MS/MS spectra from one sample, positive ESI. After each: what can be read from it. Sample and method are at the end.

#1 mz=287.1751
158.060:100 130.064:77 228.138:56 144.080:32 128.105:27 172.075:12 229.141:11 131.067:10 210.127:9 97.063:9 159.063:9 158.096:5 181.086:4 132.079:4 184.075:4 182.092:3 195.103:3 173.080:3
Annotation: C17H23N2O2+; most likely C17H22N2O2 as [M+H]+. No structure assigned. Estimated probability 0.84. RT = 7.1 min.
Peak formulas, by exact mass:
- 97.063: C6H9O+
- 128.105: C7H14NO+
- 130.064: C9H8N+
- 144.080: C10H10N+
- 158.060: C10H8NO+
- 158.096: C11H12N+
- 172.075: C11H10NO+
- 210.127: C15H16N+ (C2H7NO2 lost)
- 228.138: C15H18NO+ (C2H5NO lost)

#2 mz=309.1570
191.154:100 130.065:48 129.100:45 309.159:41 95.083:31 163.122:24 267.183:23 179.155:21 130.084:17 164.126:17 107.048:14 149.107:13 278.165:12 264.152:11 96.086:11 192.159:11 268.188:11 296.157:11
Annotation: C17H22N2NaO2+; most likely C17H22N2O2 as [M+Na]+. No structure assigned. Another ion of the same compound would help confirm this. Estimated probability 0.78. RT = 7.1 min.
Peak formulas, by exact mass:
- 107.048: C7H7O+
- 129.100: C6H13N2O+
- 130.065: C9H8N+
- 130.084: C6H12NO2+
- 149.107: C9H13N2+
- 163.122: C10H15N2+
- 191.154: C12H19N2+

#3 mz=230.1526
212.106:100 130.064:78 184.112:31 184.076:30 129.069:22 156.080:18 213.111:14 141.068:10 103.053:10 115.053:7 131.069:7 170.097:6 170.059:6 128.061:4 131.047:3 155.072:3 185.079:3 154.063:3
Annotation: C15H20NO+; most likely C15H19NO as [M+H]+. No structure assigned. Estimated probability 0.78. RT = 7.2 min.
Peak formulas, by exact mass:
- 103.053: C8H7+
- 115.053: C9H7+
- 129.069: C10H9+
- 130.064: C9H8N+
- 141.068: C11H9+ (C4H11NO lost)
- 156.080: C11H10N+ (C4H10O lost)
- 184.112: C13H14N+ (C2H6O lost)

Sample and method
Organism or sample type: Xenorhabdus
Acquired on: impact
Preparation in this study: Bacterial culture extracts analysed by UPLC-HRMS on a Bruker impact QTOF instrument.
Dataset: Xenorhabdus Photorhabdus GoetheUni
